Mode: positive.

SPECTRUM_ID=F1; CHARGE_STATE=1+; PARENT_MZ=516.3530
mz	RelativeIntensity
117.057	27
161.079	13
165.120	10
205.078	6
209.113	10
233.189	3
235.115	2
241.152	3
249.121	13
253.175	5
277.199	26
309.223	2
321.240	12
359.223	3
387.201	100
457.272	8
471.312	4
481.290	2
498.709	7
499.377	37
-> The ion is C27H50NO8+. Likely class: Benzene and substituted derivatives. A better scan would help confirm this. tR 6.4 min.
Annotated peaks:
  387.201 C19H31O8+ (loss of C8H19N)

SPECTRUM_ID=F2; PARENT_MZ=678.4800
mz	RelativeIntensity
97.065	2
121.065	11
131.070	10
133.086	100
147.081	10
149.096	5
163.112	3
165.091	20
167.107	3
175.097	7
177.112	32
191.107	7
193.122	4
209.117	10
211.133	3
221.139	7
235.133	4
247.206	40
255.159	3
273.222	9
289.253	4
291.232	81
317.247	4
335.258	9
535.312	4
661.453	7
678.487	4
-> [M+NH4]+ of C35H64O11; a weak lead is CCCCCCCCCc1ccc(OCCOCCOCCOCCOCCOCCOCCOCCOCCOCCO)cc1 or something close to it. Likely class: Phenol ethers. tR 6.4 min.
Annotated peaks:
  661.453 C35H65O11+ (loss of NH3)
  535.312 C26H47O11+ (loss of C9H21N)
  335.258 C21H35O3+
  317.247 C21H33O2+
  291.232 C19H31O2+
  273.222 C19H29O+
  247.206 C17H27O+
  221.139 C10H21O5+
  209.117 C12H17O3+
  193.122 C12H17O2+
  191.107 C12H15O2+
  177.112 C8H17O4+
  175.097 C8H15O4+
  165.091 C10H13O2+
  149.096 C10H13O+
  147.081 C10H11O+
  133.086 C6H13O3+
  131.070 C6H11O3+
  121.065 C8H9O+
Possible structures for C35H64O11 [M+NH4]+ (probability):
  34% CCCCCCCCCc1ccc(OCCOCCOCCOCCOCCOCCOCCOCCOCCOCCO)cc1
  6% CC(C)CC(C)CC(C)c1ccc(OCCOCCOCCOCCOCCOCCOCCOCCOCCOCCO)cc1
  6% CCC(C)CCC(CC)c1ccc(OCCOCCOCCOCCOCCOCCOCCOCCOCCOCCO)cc1
  4% CCCCCCC(C)(C)c1ccc(OCCOCCOCCOCCOCCOCCOCCOCCOCCOCCO)cc1
  3% CC(C)CCCCCCc1ccc(OCCOCCOCCOCCOCCOCCOCCOCCOCCOCCO)cc1
  47% none of these

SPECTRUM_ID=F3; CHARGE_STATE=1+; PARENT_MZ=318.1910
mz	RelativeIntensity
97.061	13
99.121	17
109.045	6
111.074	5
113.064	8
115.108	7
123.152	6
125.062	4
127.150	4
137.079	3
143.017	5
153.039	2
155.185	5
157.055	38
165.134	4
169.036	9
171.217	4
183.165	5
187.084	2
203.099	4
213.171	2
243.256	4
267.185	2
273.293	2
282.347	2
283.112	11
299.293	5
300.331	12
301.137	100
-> The ion is C15H28NO6+. A better scan would help confirm this. Some main peaks are unassigned, so the spectrum may be mixed. tR 6.5 min.

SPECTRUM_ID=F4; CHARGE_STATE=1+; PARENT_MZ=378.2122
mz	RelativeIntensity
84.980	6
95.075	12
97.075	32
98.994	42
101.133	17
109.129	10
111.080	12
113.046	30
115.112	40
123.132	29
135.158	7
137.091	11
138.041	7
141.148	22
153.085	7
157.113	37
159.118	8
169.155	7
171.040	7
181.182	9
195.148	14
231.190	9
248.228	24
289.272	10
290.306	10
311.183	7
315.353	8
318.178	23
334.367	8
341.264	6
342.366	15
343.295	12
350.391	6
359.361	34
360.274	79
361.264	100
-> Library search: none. Formula: undetermined. Low-mass fragments fit 171.040 C6H7N2O4+, 115.112 C7H15O+. tR 6.5 min.

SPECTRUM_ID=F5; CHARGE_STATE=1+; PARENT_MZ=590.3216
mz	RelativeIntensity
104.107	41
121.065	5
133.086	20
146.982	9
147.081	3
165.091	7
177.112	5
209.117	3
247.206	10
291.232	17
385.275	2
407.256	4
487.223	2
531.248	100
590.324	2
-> Tentatively the lipid LPC 22:6 (C30H50NO7P, [M+Na]+). tR 6.6 min.
Annotated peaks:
  590.324 precursor
  531.248 C27H41NaO7P+ (loss of C3H9N)
  291.232 C19H31O2+
  247.206 C17H27O+
  165.091 C10H13O2+
  146.982 C2H5NaO4P+
  121.065 C8H9O+
  104.107 C5H14NO+

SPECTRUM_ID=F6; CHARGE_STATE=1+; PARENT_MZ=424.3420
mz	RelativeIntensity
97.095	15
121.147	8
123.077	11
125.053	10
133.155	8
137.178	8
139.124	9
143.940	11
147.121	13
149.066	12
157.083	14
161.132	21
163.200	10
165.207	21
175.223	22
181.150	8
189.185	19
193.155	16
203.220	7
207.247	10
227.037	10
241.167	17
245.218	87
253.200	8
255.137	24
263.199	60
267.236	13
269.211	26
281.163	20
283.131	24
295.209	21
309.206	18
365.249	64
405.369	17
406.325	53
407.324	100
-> Ion formula probably C25H46NO4+. A better scan would help confirm this. Some main peaks are unassigned, so the spectrum may be mixed. tR 6.6 min.

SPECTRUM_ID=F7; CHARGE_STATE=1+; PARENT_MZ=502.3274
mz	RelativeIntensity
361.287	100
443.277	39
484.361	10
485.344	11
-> Ion formula probably C26H49NO6P+. A better scan would help confirm this. tR 6.7 min.
Annotated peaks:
  361.287 C20H42O3P+ (loss of C6H7NO3)

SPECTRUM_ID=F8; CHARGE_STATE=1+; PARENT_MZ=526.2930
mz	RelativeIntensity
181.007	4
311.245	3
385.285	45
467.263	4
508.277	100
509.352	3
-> Ion formula probably C27H45NO7P+. A better scan would help confirm this. tR 6.7 min.

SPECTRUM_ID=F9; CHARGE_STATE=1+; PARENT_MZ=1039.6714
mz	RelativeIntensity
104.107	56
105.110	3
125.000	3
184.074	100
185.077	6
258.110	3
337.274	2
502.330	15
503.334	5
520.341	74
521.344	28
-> Ion formula probably C52H101N2O14P2+. Likely class: Glycerophospholipids. tR 6.8 min.
Annotated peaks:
  184.074 C5H15NO4P+
  104.107 C5H14NO+

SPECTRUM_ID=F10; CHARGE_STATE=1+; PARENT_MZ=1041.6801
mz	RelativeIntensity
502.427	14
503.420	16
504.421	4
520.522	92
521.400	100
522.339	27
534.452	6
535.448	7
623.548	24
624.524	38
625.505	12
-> Ion formula probably C52H101N2O14P2+. What was isolated is the M+2 isotope of that ion. tR 6.9 min.

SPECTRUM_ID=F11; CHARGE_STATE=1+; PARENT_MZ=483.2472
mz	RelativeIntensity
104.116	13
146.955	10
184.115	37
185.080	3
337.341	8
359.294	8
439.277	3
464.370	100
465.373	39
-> Ion formula probably C23H41NaO7P+. This ion alone may not settle the call. Some main peaks are unassigned, so the spectrum may be mixed. tR 6.9 min.

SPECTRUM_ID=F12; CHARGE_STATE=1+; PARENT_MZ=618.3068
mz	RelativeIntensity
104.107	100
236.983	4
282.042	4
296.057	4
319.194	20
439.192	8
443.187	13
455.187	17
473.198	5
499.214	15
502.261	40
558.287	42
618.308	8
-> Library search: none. Formula: undetermined. Mass differences fit C2H4O2 to 558.287. Low-mass fragments fit 104.107 C5H14NO+. tR 6.9 min.

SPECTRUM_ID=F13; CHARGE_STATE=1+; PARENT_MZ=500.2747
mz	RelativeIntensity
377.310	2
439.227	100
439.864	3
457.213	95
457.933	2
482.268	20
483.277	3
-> The ion is C23H44NNaO7P+. A better scan would help confirm this. Some main peaks are unassigned, so the spectrum may be mixed. tR 7.1 min.

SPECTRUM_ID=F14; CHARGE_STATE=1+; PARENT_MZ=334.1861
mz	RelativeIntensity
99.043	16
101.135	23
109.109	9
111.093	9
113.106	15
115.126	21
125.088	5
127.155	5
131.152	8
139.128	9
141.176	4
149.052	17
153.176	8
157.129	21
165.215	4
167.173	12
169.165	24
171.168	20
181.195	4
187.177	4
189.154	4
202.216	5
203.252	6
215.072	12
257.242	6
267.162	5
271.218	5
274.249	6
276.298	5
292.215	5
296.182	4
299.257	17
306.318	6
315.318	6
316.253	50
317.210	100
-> Ion formula probably C15H28NO7+. A better scan would help confirm this. Some main peaks are unassigned, so the spectrum may be mixed. tR 7.1 min.

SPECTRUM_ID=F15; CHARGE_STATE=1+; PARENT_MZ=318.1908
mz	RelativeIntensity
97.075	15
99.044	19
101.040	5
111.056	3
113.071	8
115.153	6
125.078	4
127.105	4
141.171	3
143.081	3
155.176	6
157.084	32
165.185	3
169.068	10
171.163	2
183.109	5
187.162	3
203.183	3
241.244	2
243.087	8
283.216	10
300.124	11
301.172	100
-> The ion is C15H28NO6+. A better scan would help confirm this. Some main peaks are unassigned, so the spectrum may be mixed. tR 7.1 min.

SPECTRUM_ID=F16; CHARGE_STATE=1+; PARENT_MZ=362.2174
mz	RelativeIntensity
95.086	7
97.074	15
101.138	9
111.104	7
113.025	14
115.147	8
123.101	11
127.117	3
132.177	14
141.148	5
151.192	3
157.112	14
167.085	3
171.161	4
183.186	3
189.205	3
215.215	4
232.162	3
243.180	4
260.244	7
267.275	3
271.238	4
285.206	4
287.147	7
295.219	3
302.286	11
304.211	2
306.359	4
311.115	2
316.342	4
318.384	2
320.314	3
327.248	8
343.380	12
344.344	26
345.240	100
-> The ion is C17H32NO7+. A better scan would help confirm this. Some main peaks are unassigned, so the spectrum may be mixed. tR 7.2 min.

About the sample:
Organism: Homo sapiens
MS platform: LTQ Velos ETD
Sample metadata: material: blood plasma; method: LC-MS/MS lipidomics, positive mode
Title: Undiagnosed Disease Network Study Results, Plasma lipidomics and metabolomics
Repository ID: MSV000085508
